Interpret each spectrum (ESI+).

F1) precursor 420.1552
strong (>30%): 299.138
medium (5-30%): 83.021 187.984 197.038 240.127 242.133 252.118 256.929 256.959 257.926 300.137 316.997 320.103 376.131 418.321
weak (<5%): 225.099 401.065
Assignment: Ion formula probably C20H26N3O5S+. This scan alone may not settle the call. Retention time: 3.1 min.
Peak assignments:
- m/z 242.133 C11H20N3OS+
- m/z 252.118 C12H18N3OS+
- m/z 299.138 C17H19N2O3+
- m/z 376.131 C18H22N3O4S+ (C2H4O lost)

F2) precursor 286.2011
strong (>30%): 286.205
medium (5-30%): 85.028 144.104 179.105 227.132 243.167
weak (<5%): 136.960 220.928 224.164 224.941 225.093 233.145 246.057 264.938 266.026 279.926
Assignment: Ion formula probably C15H28NO4+. Retention time: 2.9 min.

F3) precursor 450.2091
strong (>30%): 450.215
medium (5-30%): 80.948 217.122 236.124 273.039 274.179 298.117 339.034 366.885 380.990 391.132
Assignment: Ion formula probably C23H32NO8+. This scan alone may not settle the call. Retention time: 2.3 min.

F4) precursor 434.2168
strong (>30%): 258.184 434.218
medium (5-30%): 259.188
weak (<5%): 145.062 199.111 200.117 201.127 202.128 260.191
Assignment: [M+H]+ of C23H31NO7; a weak lead is dextrorphan O-glucuronide, CN1CCC23CCCCC2C1Cc1ccc(OC2OC(C(=O)O)C(O)C(O)C2O)cc13 or something close to it. Retention time: 2.2 min.
Peak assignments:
- m/z 199.111 C14H15O+
- m/z 201.127 C14H17O+
- m/z 258.184 C17H24NO+
- m/z 434.218 C23H32NO7+ (precursor)
Ranked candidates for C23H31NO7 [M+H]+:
- dextrorphan O-glucuronide, CN1CCC23CCCCC2C1Cc1ccc(OC2OC(C(=O)O)C(O)C(O)C2O)cc13 (68%)
- C[N+]1(C2OC(C(=O)[O-])C(O)C(O)C2O)CCC23CCCCC2C1Cc1ccc(O)cc13 (in silico) (3%)
- not listed (29%)

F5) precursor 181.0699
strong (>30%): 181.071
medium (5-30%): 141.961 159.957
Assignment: Ion formula probably C7H9N4O2+. This scan alone may not settle the call. Retention time: 1.7 min.

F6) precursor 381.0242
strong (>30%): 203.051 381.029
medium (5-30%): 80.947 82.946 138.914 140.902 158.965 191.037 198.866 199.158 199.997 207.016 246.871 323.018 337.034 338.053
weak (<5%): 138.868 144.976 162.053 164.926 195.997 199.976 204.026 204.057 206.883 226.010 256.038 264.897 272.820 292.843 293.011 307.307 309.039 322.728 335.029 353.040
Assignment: Ion formula probably C14H14N4O3PS2+. Retention time: 0.2 min.

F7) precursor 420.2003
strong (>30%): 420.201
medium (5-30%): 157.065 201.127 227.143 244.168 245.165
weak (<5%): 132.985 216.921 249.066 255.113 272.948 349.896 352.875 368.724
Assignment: [M+H]+ of C22H29NO7; a weak lead is O=C(O)C1OC(Oc2ccc3c(c2)C24CCCCC2C(C3)NCC4)C(O)C(O)C1O or something close to it. This scan alone may not settle the call. Retention time: 2.2 min.
Peak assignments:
- m/z 157.065 C11H9O+
- m/z 201.127 C14H17O+
- m/z 227.143 C16H19O+
- m/z 244.168 C16H22NO+
- m/z 420.201 C22H30NO7+ (precursor)
Ranked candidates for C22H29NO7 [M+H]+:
- O=C(O)C1OC(Oc2ccc3c(c2)C24CCCCC2C(C3)NCC4)C(O)C(O)C1O (59%)
- not listed (41%)

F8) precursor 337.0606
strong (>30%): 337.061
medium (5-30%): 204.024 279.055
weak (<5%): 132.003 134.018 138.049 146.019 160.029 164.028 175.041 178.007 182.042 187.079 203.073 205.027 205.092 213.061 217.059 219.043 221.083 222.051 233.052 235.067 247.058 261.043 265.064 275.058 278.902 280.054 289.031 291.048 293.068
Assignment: Formula candidates: C13H13N4O5S+ (97% of fragment height). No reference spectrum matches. Retention time: 0.3 min.

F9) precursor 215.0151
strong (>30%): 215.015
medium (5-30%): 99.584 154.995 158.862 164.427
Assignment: Ion formula probably C6H8NaO7+. This scan alone may not settle the call. Retention time: 0.3 min.

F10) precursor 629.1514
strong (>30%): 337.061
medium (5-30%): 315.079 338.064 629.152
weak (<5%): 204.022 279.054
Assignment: Formula candidates: C30H29O15+ (100% of fragment height). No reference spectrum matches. Retention time: 0.3 min.

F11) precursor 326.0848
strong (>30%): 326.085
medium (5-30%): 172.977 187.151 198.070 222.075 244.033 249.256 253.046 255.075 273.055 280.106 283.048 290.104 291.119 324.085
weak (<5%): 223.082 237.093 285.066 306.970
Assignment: [M+H]+ of C18H13ClFN3; best candidate, uncertain: Midazolam, Cc1ncc2n1-c1ccc(Cl)cc1C(c1ccccc1F)=NC2. Retention time: 3.1 min.

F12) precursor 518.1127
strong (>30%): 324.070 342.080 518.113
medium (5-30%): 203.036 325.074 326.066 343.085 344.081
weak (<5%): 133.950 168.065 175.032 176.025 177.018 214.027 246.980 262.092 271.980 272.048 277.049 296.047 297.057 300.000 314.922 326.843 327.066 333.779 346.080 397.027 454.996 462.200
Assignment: [M+H]+ of C24H21ClFN3O7; a weak lead is 1-hydroxymidazolam beta-glucuronide, O=C(O)C1OC(OCc2ncc3n2-c2ccc(Cl)cc2C(c2ccccc2F)=NC3)C(O)C(O)C1O or something close to it. Retention time: 2.8 min.
Peak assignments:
- m/z 342.080 C18H14ClFN3O+
- m/z 518.113 C24H22ClFN3O7+ (precursor)
Ranked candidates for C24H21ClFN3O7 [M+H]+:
- 1-hydroxymidazolam beta-glucuronide, O=C(O)C1OC(OCc2ncc3n2-c2ccc(Cl)cc2C(c2ccccc2F)=NC3)C(O)C(O)C1O (65%)
- 4-hydroxymidazolam beta-glucuronide, Cc1ncc2n1-c1ccc(Cl)cc1C(c1ccccc1F)=NC2OC1OC(C(=O)O)C(O)C(O)C1O (5%)
- not listed (30%)

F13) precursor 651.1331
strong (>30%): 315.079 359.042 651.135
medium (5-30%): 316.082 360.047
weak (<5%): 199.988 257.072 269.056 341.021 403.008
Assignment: Formula candidates: C25H32O18P+ (95% of fragment height). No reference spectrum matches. Retention time: 0.3 min.

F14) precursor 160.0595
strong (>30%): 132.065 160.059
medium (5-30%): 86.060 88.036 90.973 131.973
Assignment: C6H10NO4+; most likely C6H9NO4 as [M+H]+. No structure assigned. Retention time: 0.3 min.
Peak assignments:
- m/z 86.060 C4H8NO+ (C2H2O3 lost)
- m/z 132.065 C5H10NO3+ (CO lost)
- m/z 160.059 C6H10NO4+ (precursor)
Ranked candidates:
- 2-methyl-3-oxomorpholine-2-carboxylic acid, CC1(C(=O)O)OCCNC1=O as [M+H]+ (12%)
- N-(2-hydroxyethyl)iminodiacetic acid, O=C(O)CN(CCO)CC(=O)O as [M+H-H2O]+ (6%)
- 4-formylmorpholine-2-carboxylic acid, O=CN1CCOC(C(=O)O)C1 as [M+H]+ (5%)
- methyl 3-formyloxy-2-methyliminopropanoate, CN=C(COC=O)C(=O)OC as [M+H]+ (4%)
- not listed (73%)

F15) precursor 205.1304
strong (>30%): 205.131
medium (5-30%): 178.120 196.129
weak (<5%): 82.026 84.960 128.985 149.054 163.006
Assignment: Ion formula C10H18N2NaO+; adduct and structure open. This scan alone may not settle the call. Retention time: 3.0 min.

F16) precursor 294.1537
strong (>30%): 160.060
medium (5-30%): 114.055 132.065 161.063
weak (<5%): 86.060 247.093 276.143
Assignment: C12H24NO7+; most likely C12H23NO7 as [M+H]+. No structure assigned. Retention time: 0.4 min.
Peak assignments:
- m/z 114.055 C5H8NO2+
- m/z 132.065 C5H10NO3+
- m/z 160.060 C6H10NO4+
- m/z 276.143 C12H22NO6+ (H2O lost)

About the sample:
Sample origin: Homo sapiens
Acquired on: maXis
Preparation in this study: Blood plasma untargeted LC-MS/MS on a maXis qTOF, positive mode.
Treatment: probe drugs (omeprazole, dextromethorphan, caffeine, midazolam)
Method: LC-MS/MS positive mode maXis
Time: 120 min after dosing
Material: blood plasma
Clinical group: after antibiotics
Title: INN - Drug Metabolism Blood
